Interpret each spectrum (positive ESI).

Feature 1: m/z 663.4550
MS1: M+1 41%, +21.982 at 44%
+++, > 33 %: m/z 495.267 [C30H40O4P+] / 551.329 [C34H48O4P+]
++, 8–33 %: m/z 91.949 / 439.204 [C26H32O4P+] / 91.955 / 582.747 / 313.132 / 202.078 [C16H10+•] / 396.759 / 63.014 / 54.940 / 57.089
Annotation: [M+H]+ of C42H63O4P, probably Tris(2,4-di-tert-butylphenyl)phosphate, CC(C)(C)c1ccc(OP(=O)(Oc2ccc(C(C)(C)C)cc2C(C)(C)C)Oc2ccc(C(C)(C)C)cc2C(C)(C)C)c(C(C)(C)C)c1. A better scan would help confirm this. Confidence 0.74. Eluted at 17.2 min. Energy setting: 27.5.
Chance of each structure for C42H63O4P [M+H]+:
  74% Tris(2,4-di-tert-butylphenyl)phosphate, CC(C)(C)c1ccc(OP(=O)(Oc2ccc(C(C)(C)C)cc2C(C)(C)C)Oc2ccc(C(C)(C)C)cc2C(C)(C)C)c(C(C)(C)C)c1
  4% tris(3,5-ditert-butylphenyl) phosphate, CC(C)(C)c1cc(OP(=O)(Oc2cc(C(C)(C)C)cc(C(C)(C)C)c2)Oc2cc(C(C)(C)C)cc(C(C)(C)C)c2)cc(C(C)(C)C)c1
  22% none of these

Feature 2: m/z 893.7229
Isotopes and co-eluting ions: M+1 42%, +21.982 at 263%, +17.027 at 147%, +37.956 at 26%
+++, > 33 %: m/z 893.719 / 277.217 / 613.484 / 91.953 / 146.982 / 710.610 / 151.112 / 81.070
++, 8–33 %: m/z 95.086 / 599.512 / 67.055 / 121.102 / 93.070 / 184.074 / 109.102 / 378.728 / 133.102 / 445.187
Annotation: Fragments with one fitting formula: 133.102 C10H13+, 121.102 C9H13+, 109.102 C8H13+, 95.086 C7H11+, 93.070 C7H9+, 81.070 C6H9+, 67.055 C5H7+. Formula: undetermined. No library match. Eluted at 17.3 min. Energy setting: 27.5.

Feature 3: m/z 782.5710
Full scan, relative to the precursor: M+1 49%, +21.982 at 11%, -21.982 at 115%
+++, > 33 %: m/z 184.074 [C5H15NO4P+]
++, 8–33 %: m/z 91.953
+, ≤ 8 %: m/z 198.883 / 80.024
Annotation: Likely formula C44H80NO8P ([M+H]+, ion C44H81NO8P+). Confidence 0.81. Eluted at 17.3 min. Energy setting: 27.5.

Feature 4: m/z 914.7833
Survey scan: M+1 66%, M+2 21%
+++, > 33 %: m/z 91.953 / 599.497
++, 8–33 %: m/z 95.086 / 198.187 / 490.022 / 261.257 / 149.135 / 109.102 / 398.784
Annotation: Fragments with one fitting formula: 109.102 C8H13+, 95.086 C7H11+. Formula: undetermined. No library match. Eluted at 17.3 min. Energy setting: 27.5.

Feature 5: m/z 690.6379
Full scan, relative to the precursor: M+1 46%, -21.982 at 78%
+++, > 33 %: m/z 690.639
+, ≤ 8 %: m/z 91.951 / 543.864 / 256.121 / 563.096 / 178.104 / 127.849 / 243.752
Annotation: Ion formula C42H85NNaO4+; adduct and structure open. Another ion of the same compound would help confirm this. Eluted at 17.3 min. Energy setting: 27.5.

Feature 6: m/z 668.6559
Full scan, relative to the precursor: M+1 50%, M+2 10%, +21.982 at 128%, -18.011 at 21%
+++, > 33 %: m/z 60.045 [C2H6NO+] / 282.280 [C18H36NO+] / 300.291 [C18H38NO2+] / 650.645 [C42H84NO3+] / 264.269 [C18H34N+]
++, 8–33 %: m/z 318.301 [C18H40NO3+] / 368.390 [C24H50NO+] / 265.253 [C18H33O+] / 91.950 / 57.070 [C4H9+] / 632.634 [C42H82NO2+] / 95.086 [C7H11+]
+, ≤ 8 %: m/z 71.086 [C5H11+] / 252.270 [C17H34N+] / 97.102 [C7H13+] / 83.086 [C6H11+] / 90.055 [C3H8NO2+] / 649.889
Annotation: Tentatively the lipid Cer 42:0;O3 (C42H85NO4, [M+H]+). Confidence 0.54. Eluted at 17.3 min. Energy setting: 27.5.

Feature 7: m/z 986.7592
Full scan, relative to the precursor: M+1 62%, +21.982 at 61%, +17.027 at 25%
+++, > 33 %: m/z 282.280 [C18H36NO+]
++, 8–33 %: m/z 91.948
+, ≤ 8 %: m/z 279.267 / 216.272
Annotation: Tentative composition C59H105NO8P+. A better scan would help confirm this. Confidence 0.70. Eluted at 17.3 min. Energy setting: 27.5.
Chance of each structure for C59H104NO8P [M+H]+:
  7% CCC=CCC=CCC=CCC=CCC=CCCCC(=O)OC(COC=CCCCCCCC=CCCCCCCCC)COP(=O)(O)OCCNC(=O)CCCCCCCCCCCCCCC
  4% CCCCCC=CCC=CCC=CCC=CCCCC(=O)OC(COC=CCCCCCCC=CCC=CCCCCC)COP(=O)(O)OCCNC(=O)CCCCCCCCCCCCCCC
  3% CCC=CCC=CCC=CCC=CCC=CCCCC(=O)OC(COC=CCCCCCCCCCCC=CCCCC)COP(=O)(O)OCCNC(=O)CCCCCCCCCCCCCCC
  3% CCC=CCC=CCC=CCC=CCC=CCC=CCCCCC(=O)OC(COC=CCCCCCCCCCCCC)COP(=O)(O)OCCNC(=O)CCCCCCCCCCCCCCC
  3% CCC=CCC=CCC=CCC=CCCCCCCC(=O)OC(COC=CCCCCCCC=CCC=CCCCCC)COP(=O)(O)OCCNC(=O)CCCCCCCCCCCCCCC
  80% none of these

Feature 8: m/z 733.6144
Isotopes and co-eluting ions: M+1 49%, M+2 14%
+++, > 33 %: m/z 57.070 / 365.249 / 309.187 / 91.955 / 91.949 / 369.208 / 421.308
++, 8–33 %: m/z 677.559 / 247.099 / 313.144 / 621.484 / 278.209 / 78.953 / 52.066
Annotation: Mass differences fit C4H8 to 677.559. Fragments with one fitting formula: 57.070 C4H9+. Formula: undetermined. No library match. Eluted at 17.3 min. Energy setting: 27.5.

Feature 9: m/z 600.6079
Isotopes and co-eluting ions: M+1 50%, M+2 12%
+++, > 33 %: m/z 264.269 [C18H34N+]
+, ≤ 8 %: m/z 91.949 / 250.253 [C17H32N+] / 91.955
Annotation: Tentative composition C41H78NO+. Another ion of the same compound would help confirm this. Confidence 0.60. Eluted at 17.4 min. Energy setting: 27.5.

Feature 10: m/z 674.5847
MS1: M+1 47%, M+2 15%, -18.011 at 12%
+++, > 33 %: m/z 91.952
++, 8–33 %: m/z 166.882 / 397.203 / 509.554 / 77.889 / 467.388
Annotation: Reads as inorganic or metal-containing ion. Confidence 0.65. Eluted at 17.4 min. Energy setting: 27.5.

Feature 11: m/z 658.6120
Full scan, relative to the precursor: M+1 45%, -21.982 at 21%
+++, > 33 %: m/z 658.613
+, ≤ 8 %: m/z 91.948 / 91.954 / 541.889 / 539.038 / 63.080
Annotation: Reads as inorganic or metal-containing ion. Confidence 0.65. Eluted at 17.5 min. Energy setting: 27.5.

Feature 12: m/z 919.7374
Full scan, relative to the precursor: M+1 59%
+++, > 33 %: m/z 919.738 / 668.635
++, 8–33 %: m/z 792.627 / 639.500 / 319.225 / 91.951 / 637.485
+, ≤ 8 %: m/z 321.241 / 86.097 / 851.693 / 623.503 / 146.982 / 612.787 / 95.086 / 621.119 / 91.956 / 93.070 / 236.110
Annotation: Fragments with one fitting formula: 95.086 C7H11+, 93.070 C7H9+, 86.097 C5H12N+. Formula: undetermined. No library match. Eluted at 17.6 min. Energy setting: 27.5.

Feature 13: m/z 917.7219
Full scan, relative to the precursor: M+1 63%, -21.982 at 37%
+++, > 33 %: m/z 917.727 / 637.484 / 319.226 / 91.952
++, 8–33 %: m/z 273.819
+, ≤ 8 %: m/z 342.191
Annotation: Tentative composition C57H98NaO7+. Confidence 0.72. Eluted at 17.6 min. Energy setting: 27.5.

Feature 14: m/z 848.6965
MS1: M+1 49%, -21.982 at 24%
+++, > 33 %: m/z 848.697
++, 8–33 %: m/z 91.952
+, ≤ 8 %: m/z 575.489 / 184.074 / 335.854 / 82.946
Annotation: Ion formula C49H95NNaO8+; adduct and structure open. Another ion of the same compound would help confirm this. Eluted at 17.6 min. Energy setting: 27.5.

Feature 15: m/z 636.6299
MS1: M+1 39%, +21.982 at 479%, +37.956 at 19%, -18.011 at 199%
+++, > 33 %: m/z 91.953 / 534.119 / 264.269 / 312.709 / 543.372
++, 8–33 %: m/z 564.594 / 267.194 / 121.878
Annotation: Tentative composition C41H82NO3+. A better scan would help confirm this. Much of the strong signal is not assigned to this ion. Eluted at 17.6 min. Energy setting: 27.5.

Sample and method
Source: Mus musculus
Acquired on: Thermo Q Exactive Orbitrap
Sample: treatment: vehicle; material: blood plasma; medium: control diet; sample source: Plasma; chromatography: Reversed phase; Thermo Acclaim C30 (150 x 2.1mm,3um); diet: ctrl
Title: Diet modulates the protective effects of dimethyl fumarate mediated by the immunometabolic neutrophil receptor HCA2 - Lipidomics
